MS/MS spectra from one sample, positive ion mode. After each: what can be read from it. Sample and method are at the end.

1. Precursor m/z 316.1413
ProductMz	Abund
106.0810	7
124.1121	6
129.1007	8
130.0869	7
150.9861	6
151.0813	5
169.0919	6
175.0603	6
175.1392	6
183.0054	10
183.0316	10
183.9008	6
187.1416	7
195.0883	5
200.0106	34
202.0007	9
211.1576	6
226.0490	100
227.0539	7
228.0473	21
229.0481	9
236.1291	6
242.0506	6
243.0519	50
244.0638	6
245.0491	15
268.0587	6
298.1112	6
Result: Ion formula probably C14H23ClN3O3+. Confidence 0.52. Observed at 2.7 min.
Ranked candidates for C14H22ClN3O3 [M+H]+: CCN(CC)CCNC(=O)c1cc(Cl)c(N)c(O)c1OC: 0.15; CCN(CC)CCNC(=O)c1cc(Cl)c(NO)cc1OC: 0.03; other: 0.82
Peak assignments: 124.1121 C8H14N+; 130.0869 C6H12NO2+; 183.0316 C8H8ClN2O+; 195.0883 C7H16ClN2O2+; 200.0106 C8H7ClNO3+; 202.0007 C6H5ClN3O3+; 226.0490 C10H11ClN2O2+•; 243.0519 C10H12ClN2O3+

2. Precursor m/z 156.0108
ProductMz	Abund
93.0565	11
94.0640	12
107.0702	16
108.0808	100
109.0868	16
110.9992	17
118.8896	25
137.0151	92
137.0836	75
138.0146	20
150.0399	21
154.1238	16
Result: No formula scored well. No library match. Observed at 3.5 min.

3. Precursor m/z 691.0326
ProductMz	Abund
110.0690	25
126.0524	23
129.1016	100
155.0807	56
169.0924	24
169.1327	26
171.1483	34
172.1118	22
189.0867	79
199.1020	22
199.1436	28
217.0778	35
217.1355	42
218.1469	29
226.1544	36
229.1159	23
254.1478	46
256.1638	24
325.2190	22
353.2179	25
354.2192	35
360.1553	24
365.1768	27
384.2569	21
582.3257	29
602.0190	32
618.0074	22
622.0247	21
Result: Small ions: 172.1118 C12H14N+. No formula scored well. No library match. Observed at 4.0 min.

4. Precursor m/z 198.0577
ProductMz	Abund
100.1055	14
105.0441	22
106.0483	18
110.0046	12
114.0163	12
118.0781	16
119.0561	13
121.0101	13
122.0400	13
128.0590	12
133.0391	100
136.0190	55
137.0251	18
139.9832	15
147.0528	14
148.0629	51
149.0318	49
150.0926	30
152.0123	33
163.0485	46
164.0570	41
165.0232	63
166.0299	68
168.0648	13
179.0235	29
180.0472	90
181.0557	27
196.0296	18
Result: Ion formula probably C9H12NO2S+. The call may need more than this one scan. Much of the strong signal is not assigned to this ion. Observed at 4.1 min.

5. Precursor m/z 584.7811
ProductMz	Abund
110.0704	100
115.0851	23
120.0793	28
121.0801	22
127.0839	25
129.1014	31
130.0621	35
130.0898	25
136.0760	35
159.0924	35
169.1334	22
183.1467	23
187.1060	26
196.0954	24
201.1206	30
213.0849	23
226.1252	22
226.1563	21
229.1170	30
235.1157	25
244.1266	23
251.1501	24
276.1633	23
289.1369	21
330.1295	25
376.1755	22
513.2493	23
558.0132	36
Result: Small ions: 169.1334 C9H17N2O+, 136.0760 C8H10NO+, 115.0851 C5H11N2O+. No formula scored well. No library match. Observed at 4.6 min.

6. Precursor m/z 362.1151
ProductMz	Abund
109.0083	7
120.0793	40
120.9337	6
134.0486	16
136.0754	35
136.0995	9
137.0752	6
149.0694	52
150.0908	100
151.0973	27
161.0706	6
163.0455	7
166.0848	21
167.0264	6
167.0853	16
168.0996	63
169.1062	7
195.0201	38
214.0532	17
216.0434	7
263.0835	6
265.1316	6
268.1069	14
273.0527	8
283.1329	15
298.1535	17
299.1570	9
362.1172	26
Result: [M+H]+ of C17H19N3O4S, probably Omeprazole sulfone, COc1ccc2nc(S(=O)(=O)Cc3ncc(C)c(OC)c3C)[nH]c2c1. Class: Benzimidazoles. Confidence 0.90. Observed at 4.7 min.
Ranked candidates for C17H19N3O4S [M+H]+: Omeprazole sulfone, COc1ccc2nc(S(=O)(=O)Cc3ncc(C)c(OC)c3C)[nH]c2c1: 0.90; other: 0.10
Peak assignments: 120.0793 C8H10N+; 136.0754 C8H10NO+ (piece *c1ncc(C)c(OC)c1C); 149.0694 C8H9N2O+ (piece *c1nc2ccc(OC)cc2[nH]1); 150.0908 C9H12NO+ (piece *Cc1ncc(C)c(OC)c1C); 151.0973 C9H13NO+•; 161.0706 C9H9N2O+; 166.0848 C9H12NO2+; 167.0264 C7H7N2OS+; 195.0201 C8H7N2O2S+; 214.0532 C9H12NO3S+ (piece *S(=O)(=O)Cc1ncc(C)c(OC)c1C); 263.0835 C13H15N2O2S+; 265.1316 C17H17N2O+; 268.1069 C15H14N3O2+; 298.1535 C17H20N3O2+; 362.1172 C17H20N3O4S+ precursor

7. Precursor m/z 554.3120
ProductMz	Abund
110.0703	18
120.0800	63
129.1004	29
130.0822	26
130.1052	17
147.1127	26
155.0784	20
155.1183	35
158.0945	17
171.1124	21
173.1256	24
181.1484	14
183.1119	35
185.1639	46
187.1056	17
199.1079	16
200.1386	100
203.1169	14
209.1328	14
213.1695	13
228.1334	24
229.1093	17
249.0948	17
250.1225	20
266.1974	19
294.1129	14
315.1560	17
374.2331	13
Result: Small ions: 155.1183 C8H15N2O+, 120.0800 C8H10N+. No formula scored well. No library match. Observed at 4.8 min.

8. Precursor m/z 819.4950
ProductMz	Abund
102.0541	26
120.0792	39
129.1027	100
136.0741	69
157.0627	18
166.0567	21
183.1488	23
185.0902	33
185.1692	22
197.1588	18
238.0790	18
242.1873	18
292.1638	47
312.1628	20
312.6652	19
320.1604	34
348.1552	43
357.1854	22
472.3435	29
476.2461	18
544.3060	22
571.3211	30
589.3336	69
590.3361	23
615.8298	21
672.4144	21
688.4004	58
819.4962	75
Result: Small ions: 102.0541 C4H8NO2+. No formula scored well. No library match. Observed at 5.1 min.

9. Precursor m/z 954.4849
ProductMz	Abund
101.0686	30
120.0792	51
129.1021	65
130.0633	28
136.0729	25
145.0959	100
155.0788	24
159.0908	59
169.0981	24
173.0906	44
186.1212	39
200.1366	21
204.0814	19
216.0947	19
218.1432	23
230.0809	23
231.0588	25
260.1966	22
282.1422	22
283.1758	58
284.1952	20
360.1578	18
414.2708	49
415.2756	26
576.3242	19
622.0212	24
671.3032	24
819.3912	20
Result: Small ions: 159.0908 C10H11N2+, 145.0959 C6H13N2O2+. No formula scored well. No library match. Observed at 5.1 min.

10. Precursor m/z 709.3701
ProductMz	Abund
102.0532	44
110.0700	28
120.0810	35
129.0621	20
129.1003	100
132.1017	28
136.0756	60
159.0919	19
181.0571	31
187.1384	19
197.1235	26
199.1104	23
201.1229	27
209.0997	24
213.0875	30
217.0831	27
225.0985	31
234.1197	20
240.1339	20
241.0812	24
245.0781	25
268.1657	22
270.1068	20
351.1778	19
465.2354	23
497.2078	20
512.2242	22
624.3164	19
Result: Small ions: 136.0756 C8H10NO+, 120.0810 C8H10N+. No formula scored well. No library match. Observed at 5.2 min.

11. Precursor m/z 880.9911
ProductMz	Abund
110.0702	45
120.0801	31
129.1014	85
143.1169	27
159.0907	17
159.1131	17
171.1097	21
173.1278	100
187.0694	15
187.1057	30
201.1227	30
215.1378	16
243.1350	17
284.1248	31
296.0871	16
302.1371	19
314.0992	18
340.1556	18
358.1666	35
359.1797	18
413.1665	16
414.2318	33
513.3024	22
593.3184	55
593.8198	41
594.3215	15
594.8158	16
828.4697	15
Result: Small ions: 159.0907 C10H11N2+, 120.0801 C8H10N+. No formula scored well. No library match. Observed at 5.4 min.

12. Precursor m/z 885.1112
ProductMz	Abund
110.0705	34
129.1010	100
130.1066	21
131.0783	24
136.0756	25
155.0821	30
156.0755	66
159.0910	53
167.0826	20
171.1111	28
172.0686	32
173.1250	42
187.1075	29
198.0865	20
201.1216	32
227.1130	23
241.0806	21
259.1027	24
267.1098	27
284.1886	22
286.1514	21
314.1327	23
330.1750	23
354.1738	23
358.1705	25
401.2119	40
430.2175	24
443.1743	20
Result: Small ions: 159.0910 C10H11N2+. No formula scored well. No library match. Observed at 5.5 min.

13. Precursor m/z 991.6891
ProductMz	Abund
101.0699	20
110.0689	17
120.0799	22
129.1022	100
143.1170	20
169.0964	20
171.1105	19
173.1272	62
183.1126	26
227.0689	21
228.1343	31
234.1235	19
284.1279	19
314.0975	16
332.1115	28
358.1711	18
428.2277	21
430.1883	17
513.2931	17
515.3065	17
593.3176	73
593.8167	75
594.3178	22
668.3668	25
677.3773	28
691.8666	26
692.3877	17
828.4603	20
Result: Small ions: 120.0799 C8H10N+, 101.0699 C4H9N2O+. No formula scored well. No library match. Observed at 5.5 min.

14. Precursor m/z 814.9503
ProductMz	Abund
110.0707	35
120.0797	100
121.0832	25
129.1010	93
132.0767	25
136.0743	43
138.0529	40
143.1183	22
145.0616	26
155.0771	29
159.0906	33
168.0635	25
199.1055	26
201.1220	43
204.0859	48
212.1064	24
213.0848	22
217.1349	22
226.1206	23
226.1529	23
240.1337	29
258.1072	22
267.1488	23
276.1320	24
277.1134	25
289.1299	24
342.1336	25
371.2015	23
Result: Small ions: 159.0906 C10H11N2+, 143.1183 C7H15N2O+, 120.0797 C8H10N+. No formula scored well. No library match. Observed at 6.1 min.

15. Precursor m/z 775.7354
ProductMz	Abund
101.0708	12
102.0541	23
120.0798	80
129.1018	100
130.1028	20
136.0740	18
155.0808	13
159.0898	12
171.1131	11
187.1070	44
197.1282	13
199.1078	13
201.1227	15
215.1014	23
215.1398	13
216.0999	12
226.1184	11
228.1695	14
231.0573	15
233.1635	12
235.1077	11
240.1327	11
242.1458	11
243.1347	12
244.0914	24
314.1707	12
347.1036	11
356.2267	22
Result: Small ions: 120.0798 C8H10N+, 102.0541 C4H8NO2+, 101.0708 C4H9N2O+. No formula scored well. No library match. Observed at 6.6 min.

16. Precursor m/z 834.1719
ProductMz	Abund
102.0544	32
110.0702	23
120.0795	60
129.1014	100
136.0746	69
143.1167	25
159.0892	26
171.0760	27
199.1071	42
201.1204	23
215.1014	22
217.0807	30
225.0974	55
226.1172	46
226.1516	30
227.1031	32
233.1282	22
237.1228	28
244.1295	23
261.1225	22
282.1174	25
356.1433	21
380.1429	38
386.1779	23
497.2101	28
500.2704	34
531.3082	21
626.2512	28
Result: Small ions: 110.0702 C5H8N3+, 102.0544 C4H8NO2+. No formula scored well. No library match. Observed at 6.6 min.

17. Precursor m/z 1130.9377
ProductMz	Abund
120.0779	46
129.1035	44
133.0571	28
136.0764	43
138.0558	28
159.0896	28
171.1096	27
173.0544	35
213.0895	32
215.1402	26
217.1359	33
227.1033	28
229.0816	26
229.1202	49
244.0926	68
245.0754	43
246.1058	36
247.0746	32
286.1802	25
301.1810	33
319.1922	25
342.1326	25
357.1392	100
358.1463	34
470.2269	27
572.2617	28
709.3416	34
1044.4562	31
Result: Small ions: 173.0544 C6H9N2O4+. No formula scored well. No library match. Observed at 7.0 min.

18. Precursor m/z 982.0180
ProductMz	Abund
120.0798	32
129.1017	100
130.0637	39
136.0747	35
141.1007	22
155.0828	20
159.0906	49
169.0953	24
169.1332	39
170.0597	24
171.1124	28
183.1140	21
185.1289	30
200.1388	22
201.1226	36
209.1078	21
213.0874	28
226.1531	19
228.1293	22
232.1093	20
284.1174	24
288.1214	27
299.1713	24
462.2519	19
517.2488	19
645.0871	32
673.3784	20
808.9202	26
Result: Small ions: 159.0906 C10H11N2+, 120.0798 C8H10N+. No formula scored well. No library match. Observed at 7.1 min.

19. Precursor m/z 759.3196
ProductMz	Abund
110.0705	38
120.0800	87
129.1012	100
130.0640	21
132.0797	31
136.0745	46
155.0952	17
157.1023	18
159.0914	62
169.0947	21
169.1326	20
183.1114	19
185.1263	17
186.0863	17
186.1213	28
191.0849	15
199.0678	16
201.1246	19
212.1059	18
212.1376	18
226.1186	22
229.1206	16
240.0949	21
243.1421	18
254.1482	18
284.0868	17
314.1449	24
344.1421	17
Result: Small ions: 132.0797 C9H10N+, 130.0640 C9H8N+, 120.0800 C8H10N+. No formula scored well. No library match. Observed at 7.2 min.

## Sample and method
Source: Homo sapiens
Instrument: maXis
Study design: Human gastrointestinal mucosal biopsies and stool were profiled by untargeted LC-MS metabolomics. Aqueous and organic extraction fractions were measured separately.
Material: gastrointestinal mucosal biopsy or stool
Method: aqueous extract, maXis
Project: Human dataset
Repository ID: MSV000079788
